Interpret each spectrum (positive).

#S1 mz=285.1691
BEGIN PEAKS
133.1012 : 100 C10H13+
109.1012 : 63 C8H13+
151.1119 : 55 C10H15O+
169.1224 : 47 C10H17O2+
107.0856 : 28 C8H11+
81.0701 : 21 C6H9+
105.0699 : 18 C8H9+
71.0495 : 17 C4H7O+
99.0441 : 17 C5H7O2+
67.0546 : 14 C5H7+
91.0543 : 14 C7H7+
93.0699 : 13 C7H9+
123.1169 : 12 C9H15+
85.0285 : 12 C4H5O2+
69.0703 : 12 C5H9+
95.0856 : 7 C7H11+
141.1273 : 7 C9H17O+
83.0493 : 6 C5H7O+
249.1488 : 5 C15H21O3+ (loss of 2 H2O)
249.1854 : 4
134.1045 : 4
55.0547 : 4
109.0650 : 4
113.0596 : 4
79.0545 : 4
119.0855 : 3
127.0753 : 3
121.1015 : 3
END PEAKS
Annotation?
Ion formula probably C15H25O5+. Retention 240 s.

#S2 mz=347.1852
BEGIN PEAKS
283.1690 : 100 C19H23O2+ (loss of CH2O2 + H2O)
347.1839 : 90 C20H27O5+ precursor
301.1794 : 62 C19H25O3+ (loss of CH2O2)
95.0856 : 55 C7H11+
329.1747 : 47 C20H25O4+ (loss of H2O)
311.1635 : 43 C20H23O3+ (loss of 2 H2O)
81.0701 : 38 C6H9+
119.0856 : 37 C9H11+
121.1013 : 35 C9H13+
123.0805 : 35 C8H11O+
93.0699 : 34 C7H9+
171.1171 : 33 C13H15+
107.0856 : 32 C8H11+
76.0395 : 32
133.1013 : 32 C10H13+
135.0804 : 32 C9H11O+
265.1587 : 30 C19H21O+ (loss of CH6O4)
159.1170 : 29 C12H15+
161.0963 : 28 C11H13O+
255.1747 : 26 C18H23O+ (loss of C2H4O4)
145.1012 : 24 C11H13+
183.1170 : 23 C14H15+
105.0699 : 23 C8H9+
161.1326 : 22 C12H17+
223.1479 : 22 C17H19+
237.1643 : 21 C18H21+
71.0494 : 21 C4H7O+
175.1116 : 21 C12H15O+
END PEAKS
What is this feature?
Likely formula C20H26O5 ([M+H]+, ion C20H27O5+). Retention 242 s.
Structure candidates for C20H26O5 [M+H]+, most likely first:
- CC12C(=O)CCC3(C)C4CCC5(C)C(O)COC5C4=CC(OC1=O)C23, p=0.05
- 3-Oxomarrubiin, CC1CC2OC(=O)C3(C)C(=O)CCC(C)(C23)C1(O)CCc1ccoc1, p=0.04
- guidongnin B, CC1C(=O)C23CC1CCC2C1(CCCC2(C)COC(=O)C21)COC3=O, p=0.03
- other, p=0.88

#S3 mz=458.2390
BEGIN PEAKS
135.1168 : 100 C10H15+
247.1692 : 73 C16H23O2+
187.1482 : 73 C14H19+
95.0856 : 71 C7H11+
93.0700 : 57 C7H9+
81.0701 : 57 C6H9+
162.1126 : 47 C7H16NO3+
107.0856 : 35 C8H11+
137.1325 : 33 C10H17+
229.1588 : 32 C16H21O+
282.2058 : 32 C16H28NO3+
87.0442 : 31 C4H7O2+
145.1012 : 30 C11H13+
149.1327 : 30 C11H17+
211.1483 : 27 C16H19+
85.0285 : 26 C4H5O2+
133.1013 : 24 C10H13+
131.0856 : 23 C10H11+
115.0390 : 22 C5H7O3+
105.0700 : 21 C8H9+
67.0546 : 21 C5H7+
79.0544 : 21 C6H7+
109.1012 : 21 C8H13+
187.1123 : 19 C13H15O+
111.0441 : 19 C6H7O2+
185.1326 : 19 C14H17+
169.1011 : 19 C13H13+
159.1170 : 19 C12H15+
END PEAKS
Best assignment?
Ion formula probably C22H36NO9+. Retention 242 s.

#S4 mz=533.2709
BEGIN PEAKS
357.2404 : 100 C21H34NaO3+
533.2704 : 17 C27H42NaO9+ precursor
199.0214 : 12 C6H8NaO6+
358.2428 : 6
163.0004 : 4
END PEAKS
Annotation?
Likely formula C27H42O9 ([M+Na]+, ion C27H42NaO9+). Retention 243 s.
Structure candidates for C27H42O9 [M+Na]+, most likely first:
- 17alpha-hydroxypregnanolone glucuronide, CC(=O)C1(O)CCC2C3CCC4CC(OC5OC(C(=O)O)C(O)C(O)C5O)CCC4(C)C3CCC21C, p=0.08
- CC12CCC(O)CC1CCC1C2CCC2(C)C(C(=O)COC3OC(C(=O)O)C(O)C(O)C3O)CCC12, p=0.06
- other, p=0.86

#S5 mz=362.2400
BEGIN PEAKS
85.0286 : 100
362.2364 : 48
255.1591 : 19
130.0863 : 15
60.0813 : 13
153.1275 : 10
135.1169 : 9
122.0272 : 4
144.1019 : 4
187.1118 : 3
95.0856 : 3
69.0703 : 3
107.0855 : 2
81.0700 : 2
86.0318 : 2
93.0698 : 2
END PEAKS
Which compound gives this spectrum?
Fragments with one fitting formula: 135.1169 C10H15+, 85.0286 C4H5O2+, 60.0813 C3H10N+. Commonly read as 85.0286 (the acylcarnitine marker), though other structures fit. Retention 243 s.

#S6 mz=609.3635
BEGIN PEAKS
415.3209 : 100 C27H43O3+
433.3314 : 78 C27H45O4+
397.3105 : 71 C27H41O2+
97.0649 : 48 C6H9O+
141.0182 : 40 C6H5O4+
177.1275 : 28 C12H17O+
379.2997 : 23 C27H39O+
109.1012 : 20 C8H13+
81.0700 : 14 C6H9+
95.0855 : 14 C7H11+
269.1897 : 10 C19H25O+
159.1168 : 10 C12H15+
109.0648 : 9 C7H9O+
416.3239 : 9
107.0855 : 8 C8H11+
149.0960 : 8 C10H13O+
121.1011 : 8 C9H13+
147.1168 : 8 C11H15+
135.1169 : 8 C10H15+
145.1013 : 7 C11H13+
133.1012 : 7 C10H13+
434.3352 : 7
123.1168 : 7 C9H15+
271.2058 : 7 C19H27O+
173.1324 : 6 C13H17+
157.1014 : 6 C12H13+
175.1118 : 6 C12H15O+
121.0649 : 6 C8H9O+
END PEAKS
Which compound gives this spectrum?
Likely formula C33H52O10 ([M+H]+, ion C33H53O10+). Retention 244 s.

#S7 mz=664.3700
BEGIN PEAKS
85.0286 : 100 C4H5O2+
488.3372 : 99 C29H46NO5+
664.3709 : 42 C35H54NO11+ precursor
60.0813 : 41 C3H10N+
93.0701 : 24 C7H9+
91.0544 : 22 C7H7+
105.0700 : 21 C8H9+
79.0545 : 19 C6H7+
131.0856 : 17 C10H11+
119.0856 : 17 C9H11+
81.0701 : 14 C6H9+
144.1021 : 14 C7H14NO2+
133.1014 : 13 C10H13+
141.0184 : 13 C6H5O4+
67.0545 : 12 C5H7+
107.0856 : 12 C8H11+
489.3401 : 11
145.1013 : 11 C11H13+
117.0699 : 11 C9H9+
73.0288 : 10 C3H5O2+
95.0855 : 9 C7H11+
113.0235 : 9 C5H5O3+
121.1013 : 9 C9H13+
71.0132 : 7 C3H3O2+
129.0701 : 7 C10H9+
171.1170 : 7 C13H15+
101.0236 : 7 C4H5O3+
143.0862 : 7 C11H11+
END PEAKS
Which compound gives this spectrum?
Likely formula C35H53NO11 ([M+H]+, ion C35H54NO11+). Retention 245 s.

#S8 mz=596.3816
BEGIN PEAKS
204.0868 : 100 C8H14NO5+
126.0550 : 85 C6H8NO2+
138.0550 : 47 C7H8NO2+
180.1019 : 29 C10H14NO2+
168.0655 : 22 C8H10NO3+
186.0763 : 20 C8H12NO4+
84.0445 : 16 C4H6NO+
303.1699 : 11
144.0654 : 8 C6H10NO3+
208.0016 : 6
357.2790 : 5 C24H37O2+
464.2848 : 5 C22H42NO9+
304.1730 : 4
81.0702 : 4
147.1170 : 3
181.1055 : 3
135.1171 : 2
END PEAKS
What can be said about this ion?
Tentatively CC(=O)NC1C(OC2CC3C4CCC(C(C)CCC(=O)O)C4(C)CCC3C3(C)CCC(O)CC23)OC(CO)C(O)C1O or a related isomer (C32H53NO9, [M+H]+). Retention 246 s.
Structure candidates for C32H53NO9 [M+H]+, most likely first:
- CC(=O)NC1C(OC2CC3C4CCC(C(C)CCC(=O)O)C4(C)CCC3C3(C)CCC(O)CC23)OC(CO)C(O)C1O, p=0.11
- CC(=O)NC1C(OC2CCC3(C)C(C2)CC(O)C2C3CCC3(C)C(C(C)CCC(=O)O)CCC23)OC(CO)C(O)C1O, p=0.08
- CC(=O)NC1C(OC2CC3CC(O)CCC3(C)C3CCC4(C)C(C(C)CCC(=O)O)CCC4C23)OC(CO)C(O)C1O, p=0.05
- CC(=O)NC1C(OC2CCC3(C)C(CCC4C3CC(O)C3(C)C(C(C)CCC(=O)O)CCC43)C2)OC(CO)C(O)C1O, p=0.05
- CC(=O)NC1C(OC2CCC3(C)C(C2)C(O)CC2C4CCC(C(C)CCC(=O)O)C4(C)CCC23)OC(CO)C(O)C1O, p=0.04
- other, p=0.67

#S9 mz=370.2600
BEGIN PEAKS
370.2592 : 100 C20H36NO5+ precursor
167.1432 : 53 C11H19O+
69.0339 : 26 C4H5O+
60.0813 : 17 C3H10N+
83.0857 : 16 C6H11+
85.0286 : 12 C4H5O2+
69.0702 : 10 C5H9+
160.0607 : 8 C6H10NO4+
144.1021 : 8 C7H14NO2+
93.0700 : 8 C7H9+
324.1992 : 8
81.0701 : 8 C6H9+
310.1836 : 7
95.0854 : 6 C7H11+
107.0855 : 6 C8H11+
97.1012 : 6 C7H13+
149.1324 : 6 C11H17+
121.1012 : 5 C9H13+
57.0704 : 4 C4H9+
264.1772 : 4
55.0548 : 4 C4H7+
135.1170 : 4 C10H15+
109.1011 : 4 C8H13+
133.1013 : 4 C10H13+
99.0441 : 4 C5H7O2+
79.0546 : 4 C6H7+
114.0553 : 4 C5H8NO2+
119.0855 : 4 C9H11+
END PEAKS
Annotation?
Ion formula probably C20H36NO5+. Retention 246 s.

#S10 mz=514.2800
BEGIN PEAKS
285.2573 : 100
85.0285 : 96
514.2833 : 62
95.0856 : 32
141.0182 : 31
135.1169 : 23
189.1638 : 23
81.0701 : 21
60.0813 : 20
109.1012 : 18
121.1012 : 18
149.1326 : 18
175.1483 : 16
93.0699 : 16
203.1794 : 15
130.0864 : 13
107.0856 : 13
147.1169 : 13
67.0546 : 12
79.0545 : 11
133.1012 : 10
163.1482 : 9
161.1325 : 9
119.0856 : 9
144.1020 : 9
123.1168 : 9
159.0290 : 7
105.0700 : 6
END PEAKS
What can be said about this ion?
Candidate ion formulas, none certain: C29H40NO7+, score 0.81. If C29H40NO7+: fragments: 285.2573 C21H33+, 203.1794 C15H23+, 189.1638 C14H21+, 175.1483 C13H19+, 163.1482 C12H19+, 161.1325 C12H17+, 159.0290 C6H7O5+, 149.1326 C11H17+, 147.1169 C11H15+, 141.0182 C6H5O4+, 135.1169 C10H15+, 133.1012 C10H13+, 123.1168 C9H15+, 121.1012 C9H13+, 119.0856 C9H11+, 109.1012 C8H13+, 107.0856 C8H11+, 105.0700 C8H9+, 95.0856 C7H11+, 93.0699 C7H9+, 85.0285 C4H5O2+, 81.0701 C6H9+, 79.0545 C6H7+, 67.0546 C5H7+. Retention 247 s.

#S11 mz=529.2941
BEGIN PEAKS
85.0285 : 100 C4H5O2+
529.2944 : 57 C26H45N2O7S+ precursor
130.0863 : 24 C6H12NO2+
307.1899 : 22 C18H27O4+
60.0813 : 16 C3H10N+
144.1020 : 12 C7H14NO2+
122.0271 : 9 C3H8NO2S+
93.0699 : 9 C7H9+
121.1012 : 9 C9H13+
95.0856 : 8 C7H11+
81.0701 : 8 C6H9+
299.2363 : 7 C21H31O+
79.0545 : 6 C6H7+
107.0856 : 6 C8H11+
163.1482 : 6 C12H19+
317.2474 : 6 C21H33O2+
164.0377 : 5 C5H10NO3S+
84.0810 : 5 C5H10N+
67.0546 : 5 C5H7+
130.0500 : 5 C5H8NO3+
177.1639 : 5 C13H21+
205.1588 : 4 C14H21O+
281.2261 : 4 C21H29+
135.1169 : 4 C10H15+
151.0756 : 4
223.1693 : 4
69.0703 : 4
109.1013 : 3
END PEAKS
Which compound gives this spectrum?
Ion formula probably C26H45N2O7S+. Another ion of the same compound would help confirm this. Retention 247 s.

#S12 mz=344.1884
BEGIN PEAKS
285.2573 : 100
163.1482 : 91 C12H19+
81.0700 : 71 C6H9+
95.0855 : 66 C7H11+
121.1012 : 59 C9H13+
93.0699 : 59 C7H9+
107.0856 : 51 C8H11+
135.1168 : 45 C10H15+
344.1895 : 40 C17H30NO4S+ precursor
109.1012 : 40 C8H13+
88.0395 : 39 C3H6NO2+
149.1326 : 35 C11H17+
79.0544 : 35 C6H7+
161.1326 : 34 C12H17+
223.1694 : 33 C14H23O2+
123.1168 : 29 C9H15+
175.1484 : 28 C13H19+
67.0546 : 27 C5H7+
239.1465 : 27 C14H23OS+
291.1949 : 27
85.0285 : 25 C4H5O2+
222.1856 : 24 C14H24NO+
69.0702 : 23 C5H9+
205.1588 : 23 C14H21O+
303.2673 : 22
59.0735 : 21
187.1482 : 21 C14H19+
119.0856 : 21 C9H11+
END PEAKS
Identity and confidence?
Composition C17H30NO4S+; not identified further. A better scan would help confirm this. Retention 248 s.

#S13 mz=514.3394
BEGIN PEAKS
285.2573 : 100 C21H33+
141.0182 : 26 C6H5O4+
95.0856 : 16 C7H11+
149.1325 : 15 C11H17+
189.1638 : 14 C14H21+
175.1482 : 13 C13H19+
135.1168 : 13 C10H15+
203.1795 : 12 C15H23+
81.0700 : 9 C6H9+
286.2606 : 9
109.1012 : 9 C8H13+
121.1012 : 7 C9H13+
159.0289 : 7 C6H7O5+
163.1482 : 7 C12H19+
85.0285 : 7 C4H5O2+
303.2675 : 7 C21H35O+
123.1168 : 6 C9H15+
161.1325 : 6 C12H17+
165.1639 : 5 C12H21+
215.1795 : 4 C16H23+
147.1169 : 4
107.0856 : 3
229.1952 : 3
259.2419 : 3
83.0857 : 3
177.1638 : 3
93.0699 : 3
137.1324 : 2
END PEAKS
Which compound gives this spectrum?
Tentatively Pregnanediol glucuronide, CC(O)C1CCC2C3CCC4CC(OC5OC(C(=O)O)C(O)C(O)C5O)CCC4(C)C3CCC12C or a related isomer (C27H44O8, [M+NH4]+). Retention 248 s.
Structure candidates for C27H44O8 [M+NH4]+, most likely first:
- Pregnanediol glucuronide, CC(O)C1CCC2C3CCC4CC(OC5OC(C(=O)O)C(O)C(O)C5O)CCC4(C)C3CCC12C, p=0.58
- CC(O)C1CCC2C3CCC4CC(OC5C(O)OC(C(=O)O)C(O)C5O)CCC4(C)C3CCC12C, p=0.04
- CC1CC2CC(OC3OC(C(=O)O)C(O)C(O)C3O)CCC2(C)C2CCC3(C)C(CCC3(C)O)C12, p=0.03
- CC(OC1OC(C(=O)O)C(O)C(O)C1O)C1CCC2C3CCC4CC(O)CCC4(C)C3CCC12C (in silico), p=0.03
- other, p=0.32

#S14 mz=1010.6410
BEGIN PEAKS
285.2572 : 100 C21H33+
141.0182 : 21 C6H5O4+
95.0855 : 10 C7H11+
149.1325 : 10 C11H17+
189.1637 : 10 C14H21+
303.2675 : 9 C21H35O+
203.1794 : 9 C15H23+
286.2606 : 8
135.1168 : 8 C10H15+
175.1481 : 8 C13H19+
159.0289 : 7 C6H7O5+
109.1012 : 5 C8H13+
165.1638 : 5 C12H21+
81.0700 : 5 C6H9+
121.1011 : 4 C9H13+
123.1168 : 4 C9H15+
163.1481 : 4 C12H19+
161.1326 : 3
215.1796 : 3
229.1952 : 3
259.2419 : 2
147.1169 : 2
END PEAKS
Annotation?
Tentatively Pregnanediol glucuronide, CC(O)C1CCC2C3CCC4CC(OC5OC(C(=O)O)C(O)C(O)C5O)CCC4(C)C3CCC12C or a related isomer (C27H44O8, [2M+NH4]+). Class: Steroids and steroid derivatives. Another ion of the same compound would help confirm this. Retention 248 s.

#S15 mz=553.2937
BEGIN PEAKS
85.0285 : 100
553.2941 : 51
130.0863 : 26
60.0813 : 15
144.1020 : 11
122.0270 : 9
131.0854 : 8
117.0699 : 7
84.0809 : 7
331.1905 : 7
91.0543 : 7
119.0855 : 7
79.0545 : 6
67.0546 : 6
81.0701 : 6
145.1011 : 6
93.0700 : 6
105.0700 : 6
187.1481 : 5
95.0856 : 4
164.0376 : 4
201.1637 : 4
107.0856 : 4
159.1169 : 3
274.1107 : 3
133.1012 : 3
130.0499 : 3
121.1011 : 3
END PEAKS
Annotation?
Fragments with one fitting formula: 145.1011 C11H13+, 131.0854 C10H11+, 119.0855 C9H11+, 117.0699 C9H9+, 105.0700 C8H9+, 93.0700 C7H9+, 91.0543 C7H7+, 85.0285 C4H5O2+, 84.0809 C5H10N+, 81.0701 C6H9+, 79.0545 C6H7+, 67.0546 C5H7+, 60.0813 C3H10N+. Commonly read as 85.0285 (the acylcarnitine marker), though other structures fit. Candidate ion formulas, none certain: C28H45N2O7S+, score 0.21. Retention 249 s.

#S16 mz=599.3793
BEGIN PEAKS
387.3259 : 100 C26H43O2+
351.3048 : 75
369.3155 : 68 C26H41O+
149.1326 : 31 C11H17+
135.1168 : 27 C10H15+
129.0911 : 27 C7H13O2+
325.2886 : 26 C24H37+
215.1796 : 25 C16H23+
161.1326 : 24 C12H17+
95.0856 : 21 C7H11+
109.1012 : 21 C8H13+
81.0700 : 18 C6H9+
189.1640 : 18 C14H21+
121.1013 : 18 C9H13+
147.1168 : 17 C11H15+
229.1951 : 17 C17H25+
255.2108 : 16 C19H27+
163.1483 : 16 C12H19+
175.1481 : 15 C13H19+
107.0856 : 14 C8H11+
141.0184 : 14 C6H5O4+
133.1012 : 14 C10H13+
201.1641 : 13 C15H21+
203.1795 : 12 C15H23+
243.2103 : 12 C18H27+
159.1170 : 11 C12H15+
241.1946 : 10 C18H25+
119.0853 : 10 C9H11+
END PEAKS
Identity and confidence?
Likely formula C32H54O10 ([M+H]+, ion C32H55O10+). Retention 251 s.

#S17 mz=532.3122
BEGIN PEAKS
356.2799 : 100 C20H38NO4+
85.0285 : 93 C4H5O2+
532.3127 : 27 C26H46NO10+ precursor
297.2058 : 14 C17H29O4+
60.0812 : 14 C3H10N+
97.1013 : 12 C7H13+
83.0857 : 7 C6H11+
195.1741 : 6 C13H23O+
357.2820 : 6
130.0501 : 5 C5H8NO3+
177.1636 : 5 C13H21+
95.0856 : 5 C7H11+
81.0701 : 5 C6H9+
111.1170 : 4 C8H15+
144.1021 : 4 C7H14NO2+
69.0702 : 4 C5H9+
121.1012 : 4
76.0395 : 4
109.1014 : 3
416.3167 : 3
107.0855 : 3
135.1168 : 2
447.3470 : 2
123.1168 : 2
55.0548 : 2
57.0706 : 2
122.0272 : 2
END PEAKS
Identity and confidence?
Ion formula probably C26H46NO10+. Retention 251 s.

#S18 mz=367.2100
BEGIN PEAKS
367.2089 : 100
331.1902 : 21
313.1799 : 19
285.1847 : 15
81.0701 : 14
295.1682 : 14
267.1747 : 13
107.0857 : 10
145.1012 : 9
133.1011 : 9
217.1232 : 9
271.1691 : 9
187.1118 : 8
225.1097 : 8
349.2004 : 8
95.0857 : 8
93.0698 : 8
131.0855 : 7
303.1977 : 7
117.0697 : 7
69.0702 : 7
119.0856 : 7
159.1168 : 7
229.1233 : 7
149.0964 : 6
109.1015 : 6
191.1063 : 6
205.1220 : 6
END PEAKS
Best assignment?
Precursor loses H2O to 349.2004, 2 H2O to 331.1902, 3 H2O to 313.1799. Candidate ion formulas, none certain: C20H31O6+, score 0.81. If C20H31O6+: main product ions: 349.2004 C20H29O5+, 331.1902 C20H27O4+, 313.1799 C20H25O3+, 295.1682 C20H23O2+, 285.1847 C19H25O2+, 271.1691 C18H23O2+, 267.1747 C19H23O+, 217.1232 C14H17O2+, 205.1220 C13H17O2+, 191.1063 C12H15O2+, 187.1118 C13H15O+, 159.1168 C12H15+, 149.0964 C10H13O+, 145.1012 C11H13+, 133.1011 C10H13+, 131.0855 C10H11+, 119.0856 C9H11+, 117.0697 C9H9+, 109.1015 C8H13+, 107.0857 C8H11+, 95.0857 C7H11+, 93.0698 C7H9+, 81.0701 C6H9+, 69.0702 C5H9+. Retention 251 s.

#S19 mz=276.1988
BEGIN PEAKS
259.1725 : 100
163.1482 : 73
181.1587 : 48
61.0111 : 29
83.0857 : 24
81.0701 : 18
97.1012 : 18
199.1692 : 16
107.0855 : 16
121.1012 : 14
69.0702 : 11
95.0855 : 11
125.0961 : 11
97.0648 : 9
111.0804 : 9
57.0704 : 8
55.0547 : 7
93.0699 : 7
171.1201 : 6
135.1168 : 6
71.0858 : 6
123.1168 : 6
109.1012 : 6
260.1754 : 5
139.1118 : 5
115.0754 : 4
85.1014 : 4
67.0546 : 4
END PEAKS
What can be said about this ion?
Precursor loses NH3 to 259.1725. Candidate ion formulas, none certain: C14H30NO2S+, score 0.86. The first would be C14H29NO2S as [M+H]+. If C14H30NO2S+: fragment formulas: 259.1725 C14H27O2S+, 199.1692 C12H23O2+, 181.1587 C12H21O+, 171.1201 C10H19S+, 163.1482 C12H19+, 139.1118 C9H15O+, 135.1168 C10H15+, 125.0961 C8H13O+, 123.1168 C9H15+, 121.1012 C9H13+, 115.0754 C6H11O2+, 111.0804 C7H11O+, 109.1012 C8H13+, 107.0855 C8H11+, 97.1012 C7H13+, 97.0648 C6H9O+, 95.0855 C7H11+, 93.0699 C7H9+, 83.0857 C6H11+, 81.0701 C6H9+, 71.0858 C5H11+, 69.0702 C5H9+, 61.0111 C2H5S+, 57.0704 C4H9+, 55.0547 C4H7+. Retention 252 s.

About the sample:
Source: Homo sapiens
Acquired on: Q Exactive
Material: urine
Extract: methanol
Clinical group: healthy
Method: C18 positive ESI, Q Exactive
Data set: Amerindians UrbanizationGradient
Repository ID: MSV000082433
